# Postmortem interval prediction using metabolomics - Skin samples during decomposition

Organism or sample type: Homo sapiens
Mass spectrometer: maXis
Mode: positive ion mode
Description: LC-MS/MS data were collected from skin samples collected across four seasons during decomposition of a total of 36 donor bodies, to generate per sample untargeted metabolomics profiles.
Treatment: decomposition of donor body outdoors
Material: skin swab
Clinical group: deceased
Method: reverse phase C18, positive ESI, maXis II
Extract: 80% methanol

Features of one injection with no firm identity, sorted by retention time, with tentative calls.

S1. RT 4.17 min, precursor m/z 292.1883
105.0704	61	C8H9+
122.0999	9
151.1097	8
233.2037	7
247.0837	7
274.1773	100	C17H24NO2+
274.2156	10
275.1869	28
277.2203	8
292.1875	65	C17H26NO3+ (precursor)
Interpretation: Ion formula probably C17H26NO3+. A better scan would help confirm this. Confidence 0.80.

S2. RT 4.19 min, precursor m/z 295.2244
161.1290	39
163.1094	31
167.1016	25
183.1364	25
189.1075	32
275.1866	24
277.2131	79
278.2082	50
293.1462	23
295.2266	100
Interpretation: Composition C18H31O3+; not identified further. A better scan would help confirm this. Some main peaks are unassigned, so the spectrum may be mixed.

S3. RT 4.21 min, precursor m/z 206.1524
92.1001	3
95.0886	3
105.0683	23	C8H9+
122.0722	6
122.0970	15	C8H12N+
171.0977	3
171.1071	4
185.0426	4
194.1019	5
206.1525	100	C13H20NO+ (precursor)
Interpretation: Tentatively N-(2-phenylethyl)pentanamide, CCCCC(=O)NCCc1ccccc1 (C13H19NO, [M+H]+). Confidence 0.57.
Candidates for C13H19NO [M+H]+, with the chance of each: N-(2-phenylethyl)pentanamide, CCCCC(=O)NCCc1ccccc1, p=57%; 3-methyl-n-(2-phenylethyl)butanamide, CC(C)CC(=O)NCCc1ccccc1, p=12%; something else, p=31%

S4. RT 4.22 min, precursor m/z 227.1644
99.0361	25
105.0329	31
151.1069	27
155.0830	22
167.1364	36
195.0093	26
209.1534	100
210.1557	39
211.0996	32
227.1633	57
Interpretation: Ion formula probably C13H23O3+. Some main peaks are unassigned, so the spectrum may be mixed.

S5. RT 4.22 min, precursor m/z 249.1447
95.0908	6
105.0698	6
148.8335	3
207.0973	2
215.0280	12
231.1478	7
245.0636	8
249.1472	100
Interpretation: Composition C13H22NaO3+; not identified further. This ion alone may not settle the call.

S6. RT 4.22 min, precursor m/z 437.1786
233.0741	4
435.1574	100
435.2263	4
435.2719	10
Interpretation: Ion formula probably C20H30NaO9+. A better scan would help confirm this. Some main peaks are unassigned, so the spectrum may be mixed.

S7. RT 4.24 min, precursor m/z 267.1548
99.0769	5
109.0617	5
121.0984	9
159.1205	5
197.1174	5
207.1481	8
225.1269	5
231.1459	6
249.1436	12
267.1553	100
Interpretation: Losses from the precursor: H2O to 249.1436, C6H10O4 to 121.0984. Ranked ion formulas (unconfirmed): C10H23N2O6+ (score 0.26, explains 43%).

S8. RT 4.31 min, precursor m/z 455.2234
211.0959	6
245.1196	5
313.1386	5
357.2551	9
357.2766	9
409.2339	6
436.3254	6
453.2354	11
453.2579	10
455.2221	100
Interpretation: Ion formula probably C21H36NaO9+. This ion alone may not settle the call.

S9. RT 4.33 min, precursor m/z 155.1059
95.0484	6	C6H7O+
95.0746	11
107.0722	7
109.0617	8
109.0999	100	C8H13+
110.1053	8
113.9576	6
137.0937	23
138.0909	8
155.1055	54	C9H15O2+ (precursor)
Interpretation: Ion C9H15O2+, likely [M+H]+ of C9H14O2; structure open. A better scan would help confirm this. Confidence 0.78.
Candidates for C9H14O2 [M+H]+, with the chance of each: 2-(4,4-dimethylcyclopenten-1-yl)acetic acid, CC1(C)CC=C(CC(=O)O)C1, p=7%; 3,5-dimethylcyclohex-2-ene-1-carboxylic acid, CC1=CC(C(=O)O)CC(C)C1, p=4%; something else, p=89%

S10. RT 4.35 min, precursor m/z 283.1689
107.0312	21
107.0495	100	C7H7O+
108.0322	16
108.0495	13
111.0833	8
147.0810	15	C10H11O+
189.1270	28	C13H17O+
199.1626	9
265.1737	8
283.1666	88	C19H23O2+ (precursor)
Interpretation: Ion formula probably C19H23O2+. Confidence 0.81.

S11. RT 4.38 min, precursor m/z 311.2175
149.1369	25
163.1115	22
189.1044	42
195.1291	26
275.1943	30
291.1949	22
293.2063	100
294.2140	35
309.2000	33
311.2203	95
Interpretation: Composition C18H31O4+; not identified further. A better scan would help confirm this.

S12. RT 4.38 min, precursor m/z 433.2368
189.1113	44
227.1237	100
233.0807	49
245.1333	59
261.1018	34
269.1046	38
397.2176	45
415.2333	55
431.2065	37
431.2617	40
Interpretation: Ion formula probably C21H37O9+. A better scan would help confirm this. Some main peaks are unassigned, so the spectrum may be mixed.

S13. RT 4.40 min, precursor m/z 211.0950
105.0337	21	C7H5O+ benzoyl
149.0594	100	C9H9O2+ (*CCOC(=O)c1ccccc1)
150.0622	5
193.1180	7
211.0968	15	C11H15O4+ (precursor)
Interpretation: [M+H]+ of C11H14O4, probably 2-(2-Hydroxyethoxy)ethyl benzoate, O=C(OCCOCCO)c1ccccc1. A better scan would help confirm this. Confidence 0.77.
Candidates for C11H14O4 [M+H]+, with the chance of each: 2-(2-Hydroxyethoxy)ethyl benzoate, O=C(OCCOCCO)c1ccccc1, p=77%; something else, p=23%

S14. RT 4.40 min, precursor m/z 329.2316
99.0789	23	C6H11O+
157.1202	46
173.1183	24	C9H17O3+
177.1268	17	C12H17O+
195.1372	25	C12H19O2+
211.1302	37
275.1935	21
277.2124	16
293.2122	100	C18H29O3+
311.2212	98	C18H31O4+
Interpretation: Ion formula probably C18H33O5+. Confidence 0.63.

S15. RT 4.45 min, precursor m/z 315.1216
105.0337	13	C7H5O+ benzoyl
149.0597	100	C9H9O2+ (*CCOC(=O)c1ccccc1)
150.0642	12
158.1166	11
Interpretation: [M+H]+ of C18H18O5, probably Diethylene glycol dibenzoate, O=C(OCCOCCOC(=O)c1ccccc1)c1ccccc1. A better scan would help confirm this. Confidence 0.86.
Candidates for C18H18O5 [M+H]+, with the chance of each: Diethylene glycol dibenzoate, O=C(OCCOCCOC(=O)c1ccccc1)c1ccccc1, p=86%; something else, p=14%
